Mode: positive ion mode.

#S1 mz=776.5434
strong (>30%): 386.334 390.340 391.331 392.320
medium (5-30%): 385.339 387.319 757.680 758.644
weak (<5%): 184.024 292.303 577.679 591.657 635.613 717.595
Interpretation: Ion formula probably C45H77NO7P+. The selected precursor is its M+2 isotope peak. Confidence 0.85. Elutes at 3307 s.

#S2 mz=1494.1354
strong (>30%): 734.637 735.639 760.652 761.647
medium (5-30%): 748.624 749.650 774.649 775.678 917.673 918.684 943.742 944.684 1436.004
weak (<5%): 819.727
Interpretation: Ion formula probably C80H164N2NaO16P2+. Another ion of the same compound would help confirm this. Some main peaks are unassigned, so the spectrum may be mixed. Elutes at 3319 s.

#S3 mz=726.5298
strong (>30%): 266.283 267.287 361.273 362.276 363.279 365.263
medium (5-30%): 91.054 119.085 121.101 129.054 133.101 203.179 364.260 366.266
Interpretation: Ion formula probably C41H75NO7P+. The selected precursor is its M+2 isotope peak. Confidence 0.64. Elutes at 3325 s.

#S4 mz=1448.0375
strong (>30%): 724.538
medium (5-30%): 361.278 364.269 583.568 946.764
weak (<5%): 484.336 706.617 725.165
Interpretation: Ion formula probably C82H149N2O14P2+. Another ion of the same compound would help confirm this. Some main peaks are unassigned, so the spectrum may be mixed. Elutes at 3328 s.

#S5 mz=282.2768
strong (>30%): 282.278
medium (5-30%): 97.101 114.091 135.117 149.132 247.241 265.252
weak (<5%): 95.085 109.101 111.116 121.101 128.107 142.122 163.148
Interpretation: Tentatively the lipid FA 18:1 amide (C18H35NO, [M+H]+). Confidence 0.61. Elutes at 3335 s.
Assigned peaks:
  m/z 95.085 C7H11+
  m/z 97.101 C7H13+
  m/z 109.101 C8H13+
  m/z 111.116 C8H15+
  m/z 114.091 C6H12NO+
  m/z 121.101 C9H13+
  m/z 128.107 C7H14NO+
  m/z 135.117 C10H15+
  m/z 142.122 C8H16NO+
  m/z 149.132 C11H17+
  m/z 247.241 C18H31+ loss of H2O + NH3
  m/z 265.252 C18H33O+ loss of NH3
  m/z 282.278 precursor

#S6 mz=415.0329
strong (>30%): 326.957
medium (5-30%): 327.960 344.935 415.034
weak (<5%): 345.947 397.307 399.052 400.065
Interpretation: Reads as inorganic or metal-containing ion. Confidence 0.65. Elutes at 3340 s.

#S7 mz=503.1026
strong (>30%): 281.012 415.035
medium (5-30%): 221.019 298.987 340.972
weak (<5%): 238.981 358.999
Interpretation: Reads as siloxane background ion. A better scan would help confirm this. Confidence 0.88. Elutes at 3341 s.

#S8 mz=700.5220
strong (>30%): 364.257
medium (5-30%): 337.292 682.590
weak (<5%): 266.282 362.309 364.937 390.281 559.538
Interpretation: Ion formula C39H75NO7P+; adduct and structure open. A better scan would help confirm this. Elutes at 3343 s.

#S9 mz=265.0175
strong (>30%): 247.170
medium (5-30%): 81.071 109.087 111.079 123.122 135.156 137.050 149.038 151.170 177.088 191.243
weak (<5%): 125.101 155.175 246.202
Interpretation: Reads as inorganic or metal-containing ion. A better scan would help confirm this. Confidence 0.78. Elutes at 3344 s.

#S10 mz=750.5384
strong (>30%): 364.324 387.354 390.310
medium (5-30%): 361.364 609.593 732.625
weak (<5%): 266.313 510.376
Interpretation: Ion formula probably C43H77NO7P+. A better scan would help confirm this. Confidence 0.88. Elutes at 3345 s.
Assigned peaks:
  m/z 390.310 C21H45NO3P+

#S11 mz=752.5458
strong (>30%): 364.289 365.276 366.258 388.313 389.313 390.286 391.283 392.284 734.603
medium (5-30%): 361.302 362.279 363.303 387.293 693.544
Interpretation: Ion formula probably C43H77NO7P+. The selected precursor is its M+2 isotope peak. Elutes at 3346 s.

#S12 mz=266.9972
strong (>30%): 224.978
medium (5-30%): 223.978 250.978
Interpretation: Reads as inorganic or metal-containing ion. A better scan would help confirm this. Confidence 0.78. Elutes at 3346 s.

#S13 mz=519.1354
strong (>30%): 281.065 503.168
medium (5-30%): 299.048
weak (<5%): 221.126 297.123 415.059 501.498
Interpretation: Reads as siloxane background ion. A better scan would help confirm this. Confidence 0.93. Elutes at 3346 s.

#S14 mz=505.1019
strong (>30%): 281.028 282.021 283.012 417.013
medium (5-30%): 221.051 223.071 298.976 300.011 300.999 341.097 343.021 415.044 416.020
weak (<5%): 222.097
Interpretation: Reads as siloxane background ion. A better scan would help confirm this. Confidence 0.93. Elutes at 3347 s.

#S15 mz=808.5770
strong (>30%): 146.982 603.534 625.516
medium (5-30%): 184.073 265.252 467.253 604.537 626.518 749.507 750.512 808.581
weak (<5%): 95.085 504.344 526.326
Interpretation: Ion formula C44H84NNaO8P+; adduct and structure open. Likely class: Glycerophospholipids. Confidence 0.95. Elutes at 3356 s.
Assigned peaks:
  m/z 146.982 C2H5NaO4P+
  m/z 265.252 C18H33O+
  m/z 467.253 C23H41NaO6P+
  m/z 603.534 C39H71O4+
  m/z 749.507 C41H75NaO8P+ loss of C3H9N
  m/z 808.581 precursor

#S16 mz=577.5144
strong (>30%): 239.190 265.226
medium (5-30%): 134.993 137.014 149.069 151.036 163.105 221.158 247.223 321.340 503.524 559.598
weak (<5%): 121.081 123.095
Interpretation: Ion formula C37H69O4+; adduct and structure open. A better scan would help confirm this. Elutes at 3370 s.

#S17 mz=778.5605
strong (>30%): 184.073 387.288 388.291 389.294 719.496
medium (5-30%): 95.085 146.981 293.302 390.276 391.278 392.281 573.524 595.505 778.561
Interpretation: Ion formula probably C45H79NO7P+. The selected precursor is its M+2 isotope peak. Confidence 0.76. Elutes at 3375 s.

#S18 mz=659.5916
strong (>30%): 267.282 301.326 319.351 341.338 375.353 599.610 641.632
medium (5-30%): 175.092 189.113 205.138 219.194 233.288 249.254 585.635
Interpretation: Ion formula probably C43H79O4+. Elutes at 3387 s.

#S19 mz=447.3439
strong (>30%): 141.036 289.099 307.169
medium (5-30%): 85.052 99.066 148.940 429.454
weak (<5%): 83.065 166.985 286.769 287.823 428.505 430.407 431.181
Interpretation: Ion formula probably C28H47O4+. A better scan would help confirm this. Some main peaks are unassigned, so the spectrum may be mixed. Elutes at 3388 s.

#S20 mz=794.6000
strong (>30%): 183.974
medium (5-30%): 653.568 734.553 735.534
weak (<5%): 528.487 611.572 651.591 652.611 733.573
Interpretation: Ion formula probably C46H85NO7P+. A better scan would help confirm this. Some main peaks are unassigned, so the spectrum may be mixed. Elutes at 3401 s.

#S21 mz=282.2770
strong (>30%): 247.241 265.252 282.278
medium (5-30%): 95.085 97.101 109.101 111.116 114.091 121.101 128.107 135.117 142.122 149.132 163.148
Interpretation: Tentatively the lipid FA 18:1 amide (C18H35NO, [M+H]+). Confidence 0.61. Elutes at 3406 s.
Assigned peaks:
  m/z 95.085 C7H11+
  m/z 97.101 C7H13+
  m/z 109.101 C8H13+
  m/z 111.116 C8H15+
  m/z 114.091 C6H12NO+
  m/z 121.101 C9H13+
  m/z 128.107 C7H14NO+
  m/z 135.117 C10H15+
  m/z 142.122 C8H16NO+
  m/z 149.132 C11H17+
  m/z 247.241 C18H31+ loss of H2O + NH3
  m/z 265.252 C18H33O+ loss of NH3
  m/z 282.278 precursor

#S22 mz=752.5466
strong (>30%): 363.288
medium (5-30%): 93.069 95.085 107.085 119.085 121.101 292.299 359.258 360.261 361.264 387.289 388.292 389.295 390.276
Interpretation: By mass alone: 121.101 C9H13+, 119.085 C9H11+, 107.085 C8H11+, 95.085 C7H11+, 93.069 C7H9+. Elutes at 3411 s.

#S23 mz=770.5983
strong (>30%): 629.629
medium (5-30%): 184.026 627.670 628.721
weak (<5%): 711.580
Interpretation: Ion formula probably C44H85NO7P+. A better scan would help confirm this. Elutes at 3415 s.

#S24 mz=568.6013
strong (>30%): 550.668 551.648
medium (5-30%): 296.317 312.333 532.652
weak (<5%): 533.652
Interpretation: Reads as inorganic or metal-containing ion. Confidence 0.80. Elutes at 3427 s.

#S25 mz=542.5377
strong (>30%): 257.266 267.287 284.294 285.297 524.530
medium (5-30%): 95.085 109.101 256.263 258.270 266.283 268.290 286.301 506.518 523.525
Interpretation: Neutral losses: H2O to 524.530, 2 H2O to 506.518. By mass alone: 109.101 C8H13+, 95.085 C7H11+. Elutes at 3429 s.

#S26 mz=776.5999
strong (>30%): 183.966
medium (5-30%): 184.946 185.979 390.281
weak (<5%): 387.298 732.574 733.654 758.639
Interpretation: Ion formula probably C46H82NO8+. A better scan would help confirm this. Some main peaks are unassigned, so the spectrum may be mixed. Elutes at 3433 s.

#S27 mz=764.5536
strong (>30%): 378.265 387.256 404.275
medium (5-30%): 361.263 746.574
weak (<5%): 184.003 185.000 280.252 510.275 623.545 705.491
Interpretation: Ion formula C44H79NO7P+; adduct and structure open. A better scan would help confirm this. Elutes at 3433 s.

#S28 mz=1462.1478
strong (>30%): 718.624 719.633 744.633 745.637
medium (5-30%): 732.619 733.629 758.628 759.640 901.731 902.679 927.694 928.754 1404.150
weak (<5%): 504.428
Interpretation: Ion formula probably C80H164N2NaO14P2+. Another ion of the same compound would help confirm this. Some main peaks are unassigned, so the spectrum may be mixed. Elutes at 3439 s.

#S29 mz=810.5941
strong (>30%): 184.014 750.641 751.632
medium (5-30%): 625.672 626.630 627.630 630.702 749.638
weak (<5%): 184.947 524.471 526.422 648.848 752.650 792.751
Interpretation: Ion formula probably C46H85NO8P+. A better scan would help confirm this. Elutes at 3441 s.

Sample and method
Species: Homo sapiens
Acquired on: LTQ Orbitrap Velos
Preparation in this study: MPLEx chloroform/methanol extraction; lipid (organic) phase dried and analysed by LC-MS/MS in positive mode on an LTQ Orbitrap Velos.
Time: 24 hours
Method: lipidomics, positive mode
Material: Calu-3 2B4 cells
Treatment: MERS-CoV delta16 mutant infection
Dataset: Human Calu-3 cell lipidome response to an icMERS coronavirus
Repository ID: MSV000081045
